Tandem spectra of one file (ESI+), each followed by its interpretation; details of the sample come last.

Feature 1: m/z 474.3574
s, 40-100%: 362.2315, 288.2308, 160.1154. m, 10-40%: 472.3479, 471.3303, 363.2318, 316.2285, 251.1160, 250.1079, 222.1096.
Tentative composition C29H48NO4+. Observed at 10.4 min.

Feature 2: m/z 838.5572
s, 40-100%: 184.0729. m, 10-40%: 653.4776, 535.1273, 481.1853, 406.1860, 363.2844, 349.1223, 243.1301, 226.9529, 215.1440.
Tentative composition C46H81NO10P+. Likely class: Glycerophospholipids. Observed at 9.6 min.
Annotated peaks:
- 481.1853 C23H32NO8P+•
- 349.1223 C25H17O2+
- 215.1440 C15H19O+
- 184.0729 C5H15NO4P+

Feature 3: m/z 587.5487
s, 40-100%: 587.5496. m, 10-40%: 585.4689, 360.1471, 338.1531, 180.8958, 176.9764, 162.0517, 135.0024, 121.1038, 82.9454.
Tentative composition C36H72N2NaO2+. Another ion of the same compound would help confirm this. Much of the strong signal is not assigned to this ion. Observed at 10.7 min.

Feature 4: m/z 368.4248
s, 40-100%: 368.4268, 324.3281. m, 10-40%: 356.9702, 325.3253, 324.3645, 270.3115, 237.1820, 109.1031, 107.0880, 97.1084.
Tentative composition C25H54N+. Much of the strong signal is not assigned to this ion. Observed at 9.2 min.

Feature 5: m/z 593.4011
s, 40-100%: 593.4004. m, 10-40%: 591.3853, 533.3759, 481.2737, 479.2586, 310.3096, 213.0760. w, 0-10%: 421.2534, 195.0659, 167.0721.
Tentative composition C32H58NaO8+. This scan alone may not settle the call. Observed at 10.2 min.

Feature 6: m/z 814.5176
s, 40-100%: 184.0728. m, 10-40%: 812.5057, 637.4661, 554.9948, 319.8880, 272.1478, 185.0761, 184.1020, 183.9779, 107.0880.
Tentative composition C43H77NO11P+. This scan alone may not settle the call. Observed at 8.3 min.

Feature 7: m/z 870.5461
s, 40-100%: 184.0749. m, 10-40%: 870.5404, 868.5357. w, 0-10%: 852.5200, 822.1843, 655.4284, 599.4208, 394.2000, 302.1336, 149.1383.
Tentative composition C46H81NO12P+. Observed at 7.9 min.
Annotated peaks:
- 599.4208 C37H60O4P+
- 184.0749 C12H10NO+

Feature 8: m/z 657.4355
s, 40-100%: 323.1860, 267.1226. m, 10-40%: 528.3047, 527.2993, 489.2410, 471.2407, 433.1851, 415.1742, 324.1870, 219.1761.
[M+H]+ of C39H60O8; best candidate, uncertain: CC(C)(C)c1cc(CCC(=O)OCC(CO)(CO)COC(=O)CCc2cc(C(C)(C)C)c(O)c(C(C)(C)C)c2)cc(C(C)(C)C)c1O. Observed at 8.6 min.
Annotated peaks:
- 527.2993 C31H43O7+ (loss of C8H18O)
- 471.2407 C27H35O7+ (loss of C12H26O)
- 433.1851 C23H29O8+
- 415.1742 C23H27O7+
- 323.1860 C18H27O5+
- 267.1226 C14H19O5+
Structure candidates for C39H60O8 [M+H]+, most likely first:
- CC(C)(C)c1cc(CCC(=O)OCC(CO)(CO)COC(=O)CCc2cc(C(C)(C)C)c(O)c(C(C)(C)C)c2)cc(C(C)(C)C)c1O: 62%
- CC(C)(C)c1cc(CCC(=O)OCC(C)(COC(=O)CCc2cc(C(C)(C)C)c(O)c(C(C)(C)C)c2)C(O)O)cc(C(C)(C)C)c1O: 7%
- something else: 31%

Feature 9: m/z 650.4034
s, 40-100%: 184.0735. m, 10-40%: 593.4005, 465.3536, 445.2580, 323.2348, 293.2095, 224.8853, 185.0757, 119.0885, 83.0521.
No confident formula. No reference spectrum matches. Observed at 8.2 min.

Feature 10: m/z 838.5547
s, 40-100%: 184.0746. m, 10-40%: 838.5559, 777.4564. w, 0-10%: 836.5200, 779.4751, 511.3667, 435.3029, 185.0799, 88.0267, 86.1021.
A weak lead: PC 38:6;O2, C46H80NO10P, [M+H]+. Observed at 9.1 min.
Annotated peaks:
- 838.5559 C46H81NO10P+ precursor
- 184.0746 C12H10NO+

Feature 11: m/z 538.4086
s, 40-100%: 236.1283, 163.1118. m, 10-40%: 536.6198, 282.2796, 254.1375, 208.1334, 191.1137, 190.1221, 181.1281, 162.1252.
Tentative composition C31H56NO6+. Observed at 9.8 min.
Annotated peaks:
- 282.2796 C18H36NO+
- 254.1375 C13H20NO4+
- 236.1283 C13H18NO3+
- 208.1334 C12H18NO2+
- 190.1221 C12H16NO+
- 163.1118 C11H15O+
Structure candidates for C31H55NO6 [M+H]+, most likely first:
- Malyngamide E, CCCCCCCC(C)CC(CC=CCCC(=O)NC(COC)C(O)C1=CC(C)C(O)C(C)(C)C1=O)OC: 13%
- CCCCCCCC(C)CC(CC=CCCC(=O)NCC(O)(COC)C1=CC(C)C(O)C(C)(C)C1=O)OC: 5%
- something else: 82%

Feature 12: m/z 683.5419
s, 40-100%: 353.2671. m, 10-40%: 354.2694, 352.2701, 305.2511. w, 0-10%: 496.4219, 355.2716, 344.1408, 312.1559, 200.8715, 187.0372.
Ion formula C38H76NaO8+; adduct and structure open. This scan alone may not settle the call. Observed at 8.5 min.

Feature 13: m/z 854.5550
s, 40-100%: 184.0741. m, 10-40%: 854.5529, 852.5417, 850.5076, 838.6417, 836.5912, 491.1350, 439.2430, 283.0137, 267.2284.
Tentative composition C46H81NO11P+. Observed at 8.9 min.
Annotated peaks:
- 854.5529 C46H81NO11P+ precursor
- 283.0137 C15H8O4P+
- 184.0741 C5H15NO4P+

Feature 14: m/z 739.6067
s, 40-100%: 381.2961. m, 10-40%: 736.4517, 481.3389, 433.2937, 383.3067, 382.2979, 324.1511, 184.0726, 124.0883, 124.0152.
Ion formula C42H84NaO8+; adduct and structure open. This scan alone may not settle the call. Observed at 9.3 min.

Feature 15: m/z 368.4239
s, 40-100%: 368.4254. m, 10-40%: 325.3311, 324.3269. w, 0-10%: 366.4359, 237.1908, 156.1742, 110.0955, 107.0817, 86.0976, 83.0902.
Tentative composition C25H54N+. This scan alone may not settle the call. Observed at 10.3 min.

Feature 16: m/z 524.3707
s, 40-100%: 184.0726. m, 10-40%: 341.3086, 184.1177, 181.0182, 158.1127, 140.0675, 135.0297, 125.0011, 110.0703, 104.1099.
Ion formula C26H55NO7P+; adduct and structure open. Observed at 7.6 min.

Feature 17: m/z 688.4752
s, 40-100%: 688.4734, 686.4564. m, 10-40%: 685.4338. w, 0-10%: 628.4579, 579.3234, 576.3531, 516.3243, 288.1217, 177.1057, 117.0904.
Precursor loses C2H4O2 to 628.4579. No confident formula. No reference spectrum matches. Observed at 10.3 min.

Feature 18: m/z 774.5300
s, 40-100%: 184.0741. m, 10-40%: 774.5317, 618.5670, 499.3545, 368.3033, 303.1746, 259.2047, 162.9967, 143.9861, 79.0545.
A weak lead: PS 35:2, C41H76NO10P, [M+H]+. This scan alone may not settle the call. Observed at 9.0 min.
Annotated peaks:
- 774.5317 C41H77NO10P+ precursor
- 499.3545 C28H52O5P+
- 303.1746 C22H23O+
- 259.2047 C18H27O+
- 184.0741 C5H15NO4P+
- 79.0545 C6H7+

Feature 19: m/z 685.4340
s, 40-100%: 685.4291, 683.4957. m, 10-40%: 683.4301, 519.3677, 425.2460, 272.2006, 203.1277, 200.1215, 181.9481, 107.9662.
No confident formula. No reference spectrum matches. Observed at 10.5 min.

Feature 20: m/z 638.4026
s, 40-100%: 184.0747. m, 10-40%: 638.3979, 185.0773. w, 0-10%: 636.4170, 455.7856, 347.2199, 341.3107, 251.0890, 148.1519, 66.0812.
Tentative composition C31H61NO10P+. Observed at 7.7 min.
Annotated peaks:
- 638.3979 C31H61NO10P+ precursor
- 347.2199 C21H31O4+
- 184.0747 C12H10NO+

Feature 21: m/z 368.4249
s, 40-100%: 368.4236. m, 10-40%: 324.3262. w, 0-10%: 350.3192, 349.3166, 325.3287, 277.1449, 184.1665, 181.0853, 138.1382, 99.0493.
Tentative composition C25H54N+. This scan alone may not settle the call. Observed at 9.8 min.

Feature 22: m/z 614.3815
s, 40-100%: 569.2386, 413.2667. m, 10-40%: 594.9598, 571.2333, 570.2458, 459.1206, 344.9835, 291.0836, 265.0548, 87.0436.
Fragments with one fitting formula: 87.0436 C4H7O2+. No confident formula. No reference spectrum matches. Observed at 9.9 min.

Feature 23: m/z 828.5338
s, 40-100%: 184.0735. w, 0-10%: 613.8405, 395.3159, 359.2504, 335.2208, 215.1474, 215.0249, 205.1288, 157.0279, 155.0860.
Tentative composition C44H79NO11P+. This scan alone may not settle the call. Observed at 8.8 min.
Annotated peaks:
- 395.3159 C24H43O4+
- 335.2208 C20H31O4+
- 184.0735 C5H15NO4P+
- 155.0860 C12H11+
Structure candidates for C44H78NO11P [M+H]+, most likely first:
- CCCCCC=CCC1C(=CC2OC2CCCC(=O)OC(COC(=O)CCCCCCCCCCCCCCC)COP(=O)([O-])OCC[N+](C)(C)C)C(=O)CC1O: 28%
- something else: 72%

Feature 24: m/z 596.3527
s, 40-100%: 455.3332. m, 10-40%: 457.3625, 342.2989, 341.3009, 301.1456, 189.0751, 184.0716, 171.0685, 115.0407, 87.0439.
Ion formula C28H55NO10P+; adduct and structure open. This scan alone may not settle the call. Observed at 7.6 min.

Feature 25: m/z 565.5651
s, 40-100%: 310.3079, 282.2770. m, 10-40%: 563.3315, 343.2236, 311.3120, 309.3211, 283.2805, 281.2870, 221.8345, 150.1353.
Ion formula C36H73N2O2+; adduct and structure open. This scan alone may not settle the call. Observed at 10.7 min.

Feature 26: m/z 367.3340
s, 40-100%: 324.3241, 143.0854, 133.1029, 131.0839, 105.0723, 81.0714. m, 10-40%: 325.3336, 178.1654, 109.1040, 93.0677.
Tentative composition C27H43+. This scan alone may not settle the call. Much of the strong signal is not assigned to this ion. Observed at 9.4 min.

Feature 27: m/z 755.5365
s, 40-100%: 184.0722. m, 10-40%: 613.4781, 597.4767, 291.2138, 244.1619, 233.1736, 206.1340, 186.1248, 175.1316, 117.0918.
Fragments with one fitting formula: 117.0918 C6H13O2+. No confident formula. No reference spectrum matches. Observed at 9.8 min.

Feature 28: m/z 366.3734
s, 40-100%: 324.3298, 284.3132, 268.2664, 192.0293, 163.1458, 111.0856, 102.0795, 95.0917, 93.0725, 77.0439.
Tentative composition C24H48NO+. This scan alone may not settle the call. Much of the strong signal is not assigned to this ion. Observed at 10.8 min.

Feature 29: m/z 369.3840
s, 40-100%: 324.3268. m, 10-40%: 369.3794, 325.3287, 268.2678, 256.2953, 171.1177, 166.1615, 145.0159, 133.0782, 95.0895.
Tentative composition C23H49N2O+. Observed at 8.4 min.

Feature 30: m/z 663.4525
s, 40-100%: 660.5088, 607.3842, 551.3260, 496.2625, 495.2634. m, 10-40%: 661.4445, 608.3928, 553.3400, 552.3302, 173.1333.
[M+H]+ of C42H63O4P; a weak lead is Tris(2,4-di-tert-butylphenyl)phosphate, CC(C)(C)c1ccc(OP(=O)(Oc2ccc(C(C)(C)C)cc2C(C)(C)C)Oc2ccc(C(C)(C)C)cc2C(C)(C)C)c(C(C)(C)C)c1 or something close to it. Much of the strong signal is not assigned to this ion. Observed at 10.0 min.

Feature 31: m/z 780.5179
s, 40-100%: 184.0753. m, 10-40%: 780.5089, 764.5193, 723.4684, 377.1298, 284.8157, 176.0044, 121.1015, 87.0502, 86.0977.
Tentative composition C43H75NO9P+. Observed at 9.4 min.

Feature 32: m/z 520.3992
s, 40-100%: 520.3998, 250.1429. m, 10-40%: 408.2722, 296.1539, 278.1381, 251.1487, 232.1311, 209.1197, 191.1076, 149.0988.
Tentative composition C31H54NO5+. This scan alone may not settle the call. Observed at 10.3 min.
Annotated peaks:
- 520.3998 C31H54NO5+ precursor
- 408.2722 C23H38NO5+ (loss of C8H16)
- 278.1381 C15H20NO4+
- 250.1429 C14H20NO3+
- 209.1197 C15H15N+•
- 191.1076 C12H15O2+

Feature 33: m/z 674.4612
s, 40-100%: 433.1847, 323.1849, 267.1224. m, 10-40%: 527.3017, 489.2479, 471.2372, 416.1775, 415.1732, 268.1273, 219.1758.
[M+NH4]+ of C39H60O8, probably CC(C)(C)c1cc(CCC(=O)OCC(CO)(CO)COC(=O)CCc2cc(C(C)(C)C)c(O)c(C(C)(C)C)c2)cc(C(C)(C)C)c1O. Observed at 8.6 min.
Annotated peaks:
- 489.2479 C27H37O8+ (loss of C12H27N)
- 433.1847 C23H29O8+
- 323.1849 C18H27O5+
- 267.1224 C14H19O5+
Structure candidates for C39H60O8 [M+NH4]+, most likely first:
- CC(C)(C)c1cc(CCC(=O)OCC(CO)(CO)COC(=O)CCc2cc(C(C)(C)C)c(O)c(C(C)(C)C)c2)cc(C(C)(C)C)c1O: 73%
- something else: 27%

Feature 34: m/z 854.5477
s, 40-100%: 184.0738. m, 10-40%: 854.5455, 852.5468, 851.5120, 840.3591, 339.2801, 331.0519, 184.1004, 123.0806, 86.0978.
Ion formula C46H81NO11P+; adduct and structure open. This scan alone may not settle the call. Observed at 8.3 min.
Annotated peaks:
- 854.5455 C46H81NO11P+ precursor
- 331.0519 C20H12O3P+
- 184.0738 C5H15NO4P+
- 123.0806 C8H11O+

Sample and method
Organism: Mus musculus
Acquired on: maXis
Extract: ethanol-water (9:1)
Sex: female
Method: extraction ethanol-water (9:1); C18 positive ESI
Health: healthy
Genotype: germ free
Study: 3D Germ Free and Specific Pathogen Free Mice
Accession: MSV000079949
